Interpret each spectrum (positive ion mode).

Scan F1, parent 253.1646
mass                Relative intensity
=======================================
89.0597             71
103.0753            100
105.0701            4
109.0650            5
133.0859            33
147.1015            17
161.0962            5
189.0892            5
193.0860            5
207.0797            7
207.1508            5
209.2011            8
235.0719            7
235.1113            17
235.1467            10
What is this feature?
Tentative formulas, best first: C11H25O6+, score 0.65. If right, neutral C11H24O6, [M+H]+. Assuming C11H25O6+: fragments: 147.1015 C7H15O3+, 133.0859 C6H13O3+, 109.0650 C7H9O+, 105.0701 C8H9+, 103.0753 C5H11O2+, 89.0597 C4H9O2+. Retention 3.3 min.

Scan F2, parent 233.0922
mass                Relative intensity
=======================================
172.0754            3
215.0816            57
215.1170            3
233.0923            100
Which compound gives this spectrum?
Ion C12H13N2O3+, likely [M+H]+ of C12H12N2O3; structure open. Estimated probability 0.84. Retention 3.4 min.
Assigned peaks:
172.0754: C11H10NO+
215.0816: C12H11N2O2+
233.0923: C12H13N2O3+ precursor
Candidates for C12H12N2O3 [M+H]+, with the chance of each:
nalidixic acid, CCn1cc(C(=O)O)c(=O)c2ccc(C)nc21: 0.13
COc1ccc2nc3n(c(=O)c2c1)CCC3O: 0.07
something else: 0.80

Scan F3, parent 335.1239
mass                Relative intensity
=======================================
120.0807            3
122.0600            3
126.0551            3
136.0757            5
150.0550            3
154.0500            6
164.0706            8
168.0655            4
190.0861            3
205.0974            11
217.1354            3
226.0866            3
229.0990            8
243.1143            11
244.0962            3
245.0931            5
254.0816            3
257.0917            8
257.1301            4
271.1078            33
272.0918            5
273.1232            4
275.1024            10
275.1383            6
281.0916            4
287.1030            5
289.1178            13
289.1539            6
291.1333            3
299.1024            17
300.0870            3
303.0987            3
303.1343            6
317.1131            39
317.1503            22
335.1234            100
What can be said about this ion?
Ion C16H19N2O6+, likely [M+H]+ of C16H18N2O6; structure open. Estimated probability 0.77. Retention 3.4 min.
Assigned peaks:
120.0807: C8H10N+
122.0600: C7H8NO+
126.0551: C6H8NO2+
136.0757: C8H10NO+
150.0550: C8H8NO2+
154.0500: C7H8NO3+
164.0706: C9H10NO2+
168.0655: C8H10NO3+
190.0861: C11H12NO2+
205.0974: C11H13N2O2+
226.0866: C14H12NO2+
244.0962: C14H14NO3+
254.0816: C15H12NO3+
257.0917: C14H13N2O3+
271.1078: C15H15N2O3+
272.0918: C15H14NO4+
273.1232: C15H17N2O3+
275.1024: C14H15N2O4+
281.0916: C16H13N2O3+
287.1030: C15H15N2O4+
289.1178: C15H17N2O4+
291.1333: C15H19N2O4+
299.1024: C16H15N2O4+
300.0870: C16H14NO5+
317.1131: C16H17N2O5+
335.1234: C16H19N2O6+ precursor

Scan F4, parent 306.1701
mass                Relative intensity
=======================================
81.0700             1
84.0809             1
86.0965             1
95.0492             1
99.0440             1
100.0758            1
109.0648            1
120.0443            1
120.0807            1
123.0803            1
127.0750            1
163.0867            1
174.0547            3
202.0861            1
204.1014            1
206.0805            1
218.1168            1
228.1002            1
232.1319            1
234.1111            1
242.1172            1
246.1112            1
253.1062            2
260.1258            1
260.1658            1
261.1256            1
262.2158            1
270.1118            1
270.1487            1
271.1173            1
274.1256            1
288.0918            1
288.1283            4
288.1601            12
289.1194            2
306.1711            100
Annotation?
Ion C17H24NO4+, likely [M+H]+ of C17H23NO4; structure open. Estimated probability 0.82. Retention 3.4 min.
Assigned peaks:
81.0700: C6H9+
84.0809: C5H10N+
86.0965: C5H12N+
95.0492: C6H7O+
99.0440: C5H7O2+
100.0758: C5H10NO+
109.0648: C7H9O+
120.0443: C7H6NO+
120.0807: C8H10N+
123.0803: C8H11O+
127.0750: C7H11O2+
174.0547: C10H8NO2+
202.0861: C12H12NO2+
204.1014: C12H14NO2+
206.0805: C11H12NO3+
218.1168: C13H16NO2+
242.1172: C15H16NO2+
270.1487: C17H20NO2+
288.1601: C17H22NO3+
306.1711: C17H24NO4+ precursor

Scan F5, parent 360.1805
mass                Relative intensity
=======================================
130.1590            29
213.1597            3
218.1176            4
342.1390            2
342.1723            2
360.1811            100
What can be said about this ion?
Best ion formula, uncertain: C20H26NO5+. Estimated probability 0.51. Retention 3.3 min.
Assigned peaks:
130.1590: C8H20N+
218.1176: C13H16NO2+
360.1811: C20H26NO5+ precursor

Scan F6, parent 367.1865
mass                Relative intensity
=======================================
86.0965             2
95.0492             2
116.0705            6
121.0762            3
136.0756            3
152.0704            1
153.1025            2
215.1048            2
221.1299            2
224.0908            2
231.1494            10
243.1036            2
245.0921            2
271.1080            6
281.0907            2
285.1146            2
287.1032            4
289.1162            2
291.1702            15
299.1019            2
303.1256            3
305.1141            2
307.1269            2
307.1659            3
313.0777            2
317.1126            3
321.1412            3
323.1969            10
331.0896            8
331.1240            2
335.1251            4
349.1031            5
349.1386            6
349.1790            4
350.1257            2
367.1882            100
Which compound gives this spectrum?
Best ion formula, uncertain: C18H27N2O6+. This ion alone may not settle the call. Estimated probability 0.58. Retention 3.5 min.
Assigned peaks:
86.0965: C5H12N+
95.0492: C6H7O+
116.0705: C5H10NO2+
121.0762: C7H9N2+
136.0756: C8H10NO+
152.0704: C8H10NO2+
153.1025: C8H13N2O+
224.0908: C11H14NO4+
231.1494: C14H19N2O+
271.1080: C15H15N2O3+
287.1032: C15H15N2O4+
291.1702: C16H23N2O3+
307.1659: C16H23N2O4+
323.1969: C17H27N2O4+
367.1882: C18H27N2O6+ precursor

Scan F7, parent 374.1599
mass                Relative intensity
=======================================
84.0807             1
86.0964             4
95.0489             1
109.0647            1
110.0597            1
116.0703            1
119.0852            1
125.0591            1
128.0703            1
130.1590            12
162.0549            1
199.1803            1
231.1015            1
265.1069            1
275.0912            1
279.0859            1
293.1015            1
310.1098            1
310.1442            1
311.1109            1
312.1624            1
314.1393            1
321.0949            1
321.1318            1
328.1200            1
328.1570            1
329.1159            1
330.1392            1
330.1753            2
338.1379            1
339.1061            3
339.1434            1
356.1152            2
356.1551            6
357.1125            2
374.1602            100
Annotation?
Low-mass fragments fit 130.1590 C8H20N+, 128.0703 C6H10NO2+, 119.0852 C9H11+, 116.0703 C5H10NO2+, 110.0597 C6H8NO+, 109.0647 C7H9O+, 95.0489 C6H7O+, 86.0964 C5H12N+, 84.0807 C5H10N+. Retention 3.2 min.

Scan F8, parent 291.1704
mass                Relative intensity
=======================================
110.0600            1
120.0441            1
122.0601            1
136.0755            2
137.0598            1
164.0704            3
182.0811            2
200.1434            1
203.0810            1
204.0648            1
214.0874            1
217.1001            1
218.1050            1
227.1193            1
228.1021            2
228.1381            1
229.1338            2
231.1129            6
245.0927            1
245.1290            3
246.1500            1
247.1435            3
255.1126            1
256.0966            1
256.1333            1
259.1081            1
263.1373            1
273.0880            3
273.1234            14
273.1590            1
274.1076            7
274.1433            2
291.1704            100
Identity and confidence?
Best ion formula, uncertain: C16H23N2O3+. The call may need more than this one scan. Estimated probability 0.83. Retention 3.2 min.
Assigned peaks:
110.0600: C6H8NO+
120.0441: C7H6NO+
122.0601: C7H8NO+
136.0755: C8H10NO+
137.0598: C8H9O2+
164.0704: C9H10NO2+
182.0811: C9H12NO3+
200.1434: C14H18N+
203.0810: C11H11N2O2+
204.0648: C11H10NO3+
228.1021: C14H14NO2+
228.1381: C15H18NO+
229.1338: C14H17N2O+
231.1129: C13H15N2O2+
245.1290: C14H17N2O2+
247.1435: C14H19N2O2+
256.1333: C16H18NO2+
273.1590: C16H21N2O2+
274.1433: C16H20NO3+
291.1704: C16H23N2O3+ precursor

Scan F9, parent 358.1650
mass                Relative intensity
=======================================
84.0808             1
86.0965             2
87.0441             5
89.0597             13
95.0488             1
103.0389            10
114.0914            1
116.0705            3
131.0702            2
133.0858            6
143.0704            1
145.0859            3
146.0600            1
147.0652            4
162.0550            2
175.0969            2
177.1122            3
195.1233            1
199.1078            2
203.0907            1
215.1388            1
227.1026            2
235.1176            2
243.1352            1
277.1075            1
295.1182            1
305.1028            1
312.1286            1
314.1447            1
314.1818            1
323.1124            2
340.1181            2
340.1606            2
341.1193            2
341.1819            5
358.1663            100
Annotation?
Tentative formulas, best first: C20H24NO5+, score 0.57. Assuming C20H24NO5+: main product ions: 277.1075 C15H17O5+, 203.0907 C9H15O5+, 175.0969 C8H15O4+, 162.0550 C9H8NO2+, 147.0652 C6H11O4+, 146.0600 C9H8NO+, 145.0859 C7H13O3+, 143.0704 C7H11O3+, 131.0702 C6H11O3+, 116.0705 C5H10NO2+, 114.0914 C6H12NO+, 103.0389 C4H7O3+, 95.0488 C6H7O+, 87.0441 C4H7O2+, 86.0965 C5H12N+, 84.0808 C5H10N+. Retention 3.4 min.

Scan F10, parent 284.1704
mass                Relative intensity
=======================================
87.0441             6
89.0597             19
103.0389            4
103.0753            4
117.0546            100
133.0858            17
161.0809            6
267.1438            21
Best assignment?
[M+NH4]+ of C11H22O7; best candidate, uncertain: COC(=O)COCCOCCOCCOCCO. Likely class: Carboxylic acids and derivatives. Estimated probability 0.69. Retention 3.4 min.
Assigned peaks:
87.0441: C4H7O2+
89.0597: C4H9O2+
103.0389: C4H7O3+
103.0753: C5H11O2+
117.0546: C5H9O3+
133.0858: C6H13O3+
267.1438: C11H23O7+
Candidates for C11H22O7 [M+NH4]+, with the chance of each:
COC(=O)COCCOCCOCCOCCO: 0.69
something else: 0.31

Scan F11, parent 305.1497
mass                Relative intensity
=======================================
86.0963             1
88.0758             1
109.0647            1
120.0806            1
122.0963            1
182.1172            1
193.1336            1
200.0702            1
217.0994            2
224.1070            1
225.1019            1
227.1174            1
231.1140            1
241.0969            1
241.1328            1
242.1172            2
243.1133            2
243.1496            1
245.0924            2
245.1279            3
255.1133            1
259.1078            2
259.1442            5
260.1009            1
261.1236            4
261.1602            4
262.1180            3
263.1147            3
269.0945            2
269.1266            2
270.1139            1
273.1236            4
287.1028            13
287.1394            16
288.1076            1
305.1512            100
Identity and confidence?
Ion C16H21N2O4+, likely [M+H]+ of C16H20N2O4; structure open. Estimated probability 0.74. Retention 3.2 min.
Assigned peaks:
86.0963: C5H12N+
88.0758: C4H10NO+
109.0647: C7H9O+
120.0806: C8H10N+
122.0963: C8H12N+
182.1172: C10H16NO2+
193.1336: C11H17N2O+
200.0702: C12H10NO2+
224.1070: C15H14NO+
225.1019: C14H13N2O+
227.1174: C14H15N2O+
241.0969: C14H13N2O2+
241.1328: C15H17N2O+
242.1172: C15H16NO2+
243.1133: C14H15N2O2+
243.1496: C15H19N2O+
245.0924: C13H13N2O3+
245.1279: C14H17N2O2+
255.1133: C15H15N2O2+
259.1078: C14H15N2O3+
259.1442: C15H19N2O2+
261.1236: C14H17N2O3+
261.1602: C15H21N2O2+
263.1147: C14H17NO4+•
273.1236: C15H17N2O3+
287.1394: C16H19N2O3+
305.1512: C16H21N2O4+ precursor

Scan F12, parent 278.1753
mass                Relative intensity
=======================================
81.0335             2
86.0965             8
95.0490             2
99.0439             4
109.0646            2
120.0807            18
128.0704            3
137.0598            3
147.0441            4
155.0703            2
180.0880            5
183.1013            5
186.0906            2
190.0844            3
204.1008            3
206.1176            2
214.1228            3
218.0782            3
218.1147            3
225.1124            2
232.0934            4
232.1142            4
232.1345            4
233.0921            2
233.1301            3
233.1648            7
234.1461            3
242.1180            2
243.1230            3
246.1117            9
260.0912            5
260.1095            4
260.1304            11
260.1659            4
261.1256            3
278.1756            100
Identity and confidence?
Best ion formula, uncertain: C16H24NO3+. Retention 3.6 min.

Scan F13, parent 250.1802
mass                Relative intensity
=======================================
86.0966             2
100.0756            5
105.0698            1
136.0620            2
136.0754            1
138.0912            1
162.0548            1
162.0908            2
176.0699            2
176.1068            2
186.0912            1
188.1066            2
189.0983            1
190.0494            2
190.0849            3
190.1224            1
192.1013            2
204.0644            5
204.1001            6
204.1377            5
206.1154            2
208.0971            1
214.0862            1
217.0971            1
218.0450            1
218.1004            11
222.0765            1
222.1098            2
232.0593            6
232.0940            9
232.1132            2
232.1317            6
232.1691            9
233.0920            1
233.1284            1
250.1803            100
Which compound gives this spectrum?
Best ion formula, uncertain: C15H24NO2+. Retention 3.6 min.

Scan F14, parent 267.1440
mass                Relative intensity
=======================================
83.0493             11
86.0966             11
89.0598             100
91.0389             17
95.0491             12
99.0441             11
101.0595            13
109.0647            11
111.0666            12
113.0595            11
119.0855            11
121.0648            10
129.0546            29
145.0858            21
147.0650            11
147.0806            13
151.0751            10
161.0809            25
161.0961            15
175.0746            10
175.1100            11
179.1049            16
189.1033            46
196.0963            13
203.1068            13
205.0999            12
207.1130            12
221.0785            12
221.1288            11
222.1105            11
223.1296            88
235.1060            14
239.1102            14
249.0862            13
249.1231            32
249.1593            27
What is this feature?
Low-mass fragments fit 161.0809 C7H13O4+, 147.0650 C6H11O4+, 145.0858 C7H13O3+, 111.0666 C4H7N4+, 101.0595 C5H9O2+, 91.0389 C3H7O3+, 89.0598 C4H9O2+, 86.0966 C5H12N+. Retention 3.5 min.

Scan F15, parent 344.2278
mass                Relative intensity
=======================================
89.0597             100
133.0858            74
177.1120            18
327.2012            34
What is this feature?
[M+NH4]+ of C14H30O8, probably heptaethylene glycol, OCCOCCOCCOCCOCCOCCOCCO. Estimated probability 0.80. Retention 3.3 min.
Assigned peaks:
89.0597: C4H9O2+ (*CCOCCO)
133.0858: C6H13O3+ (*CCOCCOCCO)
177.1120: C8H17O4+ (*CCOCCOCCOCCO)
327.2012: C14H31O8+
Candidates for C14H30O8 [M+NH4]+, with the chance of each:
heptaethylene glycol, OCCOCCOCCOCCOCCOCCOCCO: 0.80
something else: 0.20

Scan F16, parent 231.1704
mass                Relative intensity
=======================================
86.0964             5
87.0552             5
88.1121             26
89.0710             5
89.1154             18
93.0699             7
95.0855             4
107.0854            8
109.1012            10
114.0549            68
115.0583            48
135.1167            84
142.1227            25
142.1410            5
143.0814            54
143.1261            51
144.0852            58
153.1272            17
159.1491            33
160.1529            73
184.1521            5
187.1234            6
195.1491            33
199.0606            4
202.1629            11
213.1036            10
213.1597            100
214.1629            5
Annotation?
Ion C11H23N2O3+, likely [M+H]+ of C11H22N2O3; structure open. Estimated probability 0.80. Retention 3.4 min.
Assigned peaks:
86.0964: C5H12N+
87.0552: C3H7N2O+
88.1121: C5H14N+
89.0710: C3H9N2O+
93.0699: C7H9+
95.0855: C7H11+
107.0854: C8H11+
109.1012: C8H13+
114.0549: C5H8NO2+
135.1167: C10H15+
142.1227: C8H16NO+
143.0814: C6H11N2O2+
153.1272: C10H17O+
159.1491: C8H19N2O+
195.1491: C11H19N2O+
213.1597: C11H21N2O2+

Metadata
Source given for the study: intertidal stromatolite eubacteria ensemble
Instrument: Q Exactive
Preparation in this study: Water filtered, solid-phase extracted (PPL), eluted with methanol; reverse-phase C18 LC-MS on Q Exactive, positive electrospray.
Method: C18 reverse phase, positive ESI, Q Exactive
Site: S10
Setting: stromatolite barrage pool
Material: pool water (dissolved organic matter)
Data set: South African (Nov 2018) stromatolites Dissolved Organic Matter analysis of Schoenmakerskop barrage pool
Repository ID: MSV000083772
